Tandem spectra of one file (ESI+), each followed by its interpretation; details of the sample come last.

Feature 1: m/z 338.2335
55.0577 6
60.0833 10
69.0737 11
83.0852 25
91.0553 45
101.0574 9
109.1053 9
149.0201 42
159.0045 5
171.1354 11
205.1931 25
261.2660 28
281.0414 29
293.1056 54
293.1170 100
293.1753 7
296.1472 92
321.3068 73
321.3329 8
Low-mass fragments fit 91.0553 C7H7+, 83.0852 C6H11+. RT = 31.9 min

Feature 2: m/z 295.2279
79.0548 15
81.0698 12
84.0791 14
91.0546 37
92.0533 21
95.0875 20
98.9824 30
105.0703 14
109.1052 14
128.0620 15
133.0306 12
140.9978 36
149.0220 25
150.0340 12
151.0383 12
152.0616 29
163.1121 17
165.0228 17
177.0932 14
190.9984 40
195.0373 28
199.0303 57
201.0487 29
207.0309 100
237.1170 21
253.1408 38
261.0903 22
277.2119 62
Low-mass fragments fit 105.0703 C8H9+, 91.0546 C7H7+, 81.0698 C6H9+, 79.0548 C6H7+. RT = 32.1 min

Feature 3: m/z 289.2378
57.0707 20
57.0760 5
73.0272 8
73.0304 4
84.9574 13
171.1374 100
Tentatively 2-(2-butoxyethoxy)ethyl 2-ethylhexanoate, CCCCOCCOCCOC(=O)C(CC)CCCC (C16H32O4, [M+H]+). Class: Fatty Acyls. (p = 0.50). RT = 32.1 min.
Peak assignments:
- 171.1374 C10H19O2+
- 57.0707 C4H9+
Ranked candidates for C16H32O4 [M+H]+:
- 2-(2-butoxyethoxy)ethyl 2-ethylhexanoate, CCCCOCCOCCOC(=O)C(CC)CCCC: 50%
- not listed: 50%

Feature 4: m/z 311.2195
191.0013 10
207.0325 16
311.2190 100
Ion formula C16H32NaO4+; adduct and structure open. Another ion of the same compound would help confirm this. RT = 32.1 min

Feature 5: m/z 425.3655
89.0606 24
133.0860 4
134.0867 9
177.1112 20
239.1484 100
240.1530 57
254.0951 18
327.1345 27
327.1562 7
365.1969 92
Ion formula C22H50NO6+; adduct and structure open. The selected precursor is its M+1 isotope peak. RT = 32.2 min

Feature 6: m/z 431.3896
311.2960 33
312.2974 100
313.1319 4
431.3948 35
Ion formula probably C25H52NO4+. The selected precursor is its M+1 isotope peak. RT = 32.3 min

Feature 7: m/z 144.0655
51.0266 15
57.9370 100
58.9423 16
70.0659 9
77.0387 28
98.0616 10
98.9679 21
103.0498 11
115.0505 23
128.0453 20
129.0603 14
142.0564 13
Ion formula probably C6H10NO3+. Some main peaks are unassigned, so the spectrum may be mixed. RT = 32.4 min

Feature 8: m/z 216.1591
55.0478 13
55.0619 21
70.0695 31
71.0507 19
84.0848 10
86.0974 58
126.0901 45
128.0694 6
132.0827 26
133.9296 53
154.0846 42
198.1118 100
Ion formula probably C11H22NO3+. The call may need more than this one scan. Some main peaks are unassigned, so the spectrum may be mixed. RT = 32.5 min

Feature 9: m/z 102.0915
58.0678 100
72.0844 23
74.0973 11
Ion formula probably C5H12NO+. The call may need more than this one scan. Some main peaks are unassigned, so the spectrum may be mixed. RT = 32.6 min

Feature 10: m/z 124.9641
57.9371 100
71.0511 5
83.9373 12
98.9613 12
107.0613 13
Likely inorganic or metal-containing ion. (p = 0.80). RT = 32.6 min

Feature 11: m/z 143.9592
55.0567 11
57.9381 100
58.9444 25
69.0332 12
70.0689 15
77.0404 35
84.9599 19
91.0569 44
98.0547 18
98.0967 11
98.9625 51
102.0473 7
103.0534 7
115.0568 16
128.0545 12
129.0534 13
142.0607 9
Unknown. RT = 32.6 min

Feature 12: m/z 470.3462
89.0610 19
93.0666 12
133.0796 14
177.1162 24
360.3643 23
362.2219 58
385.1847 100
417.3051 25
Ion formula probably C26H48NO6+. RT = 32.7 min

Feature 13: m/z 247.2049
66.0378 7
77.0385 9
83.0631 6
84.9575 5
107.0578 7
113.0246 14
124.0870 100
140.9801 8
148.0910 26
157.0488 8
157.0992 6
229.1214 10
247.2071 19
Low-mass fragments fit 77.0385 C6H5+. RT = 32.8 min

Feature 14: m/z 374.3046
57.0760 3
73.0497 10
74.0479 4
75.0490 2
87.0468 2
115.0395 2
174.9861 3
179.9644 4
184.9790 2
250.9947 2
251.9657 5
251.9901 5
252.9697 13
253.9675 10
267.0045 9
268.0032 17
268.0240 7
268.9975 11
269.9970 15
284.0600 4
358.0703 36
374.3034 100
Ion formula probably C22H41NNaO2+. Another ion of the same compound would help confirm this. RT = 32.9 min

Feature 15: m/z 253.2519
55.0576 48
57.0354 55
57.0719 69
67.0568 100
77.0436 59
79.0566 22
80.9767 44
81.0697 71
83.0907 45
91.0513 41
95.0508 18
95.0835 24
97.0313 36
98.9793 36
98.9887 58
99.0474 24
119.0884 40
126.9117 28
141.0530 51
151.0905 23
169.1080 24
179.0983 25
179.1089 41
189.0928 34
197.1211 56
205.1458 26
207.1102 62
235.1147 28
Ion formula probably C17H33O+. Some main peaks are unassigned, so the spectrum may be mixed. RT = 32.9 min

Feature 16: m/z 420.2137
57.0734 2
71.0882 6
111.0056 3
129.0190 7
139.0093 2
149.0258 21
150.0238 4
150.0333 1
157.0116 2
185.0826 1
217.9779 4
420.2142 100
Tentatively Diethylamino hydroxybenzoyl hexyl benzoate, CCCCCCOC(=O)c1ccccc1C(=O)c1ccc(N(CC)CC)cc1O (C24H31NO4, [M+Na]+). (p = 0.67). RT = 33.0 min.
Peak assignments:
- 420.2142 C24H31NNaO4+ (precursor)
- 129.0190 C5H5O4+
- 111.0056 C3H4NaO3+
Ranked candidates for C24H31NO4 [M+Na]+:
- Diethylamino hydroxybenzoyl hexyl benzoate, CCCCCCOC(=O)c1ccccc1C(=O)c1ccc(N(CC)CC)cc1O: 67%
- not listed: 33%

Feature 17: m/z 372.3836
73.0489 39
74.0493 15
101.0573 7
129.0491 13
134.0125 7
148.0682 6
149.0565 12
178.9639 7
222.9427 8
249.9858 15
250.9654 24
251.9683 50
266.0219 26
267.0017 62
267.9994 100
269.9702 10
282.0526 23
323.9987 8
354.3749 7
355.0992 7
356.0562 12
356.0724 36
Ion formula probably C23H50NO2+. Some main peaks are unassigned, so the spectrum may be mixed. RT = 33.0 min

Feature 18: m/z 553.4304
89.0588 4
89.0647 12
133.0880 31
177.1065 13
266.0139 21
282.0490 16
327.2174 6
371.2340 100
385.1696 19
Ion formula C29H61O9+; adduct and structure open. Another ion of the same compound would help confirm this. RT = 33.0 min

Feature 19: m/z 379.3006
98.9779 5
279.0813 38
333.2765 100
Ion formula probably C21H41NNaO3+. The selected precursor is its M+1 isotope peak. (p = 0.71). RT = 33.2 min

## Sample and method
Source given for the study: vinegar
Instrument: Agilent 5977B,  TripleTOF5600
Material: commercial vinegar
Title: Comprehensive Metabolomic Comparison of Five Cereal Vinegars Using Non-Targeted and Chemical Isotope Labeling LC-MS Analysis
Tags: GC-MS, LC-MS
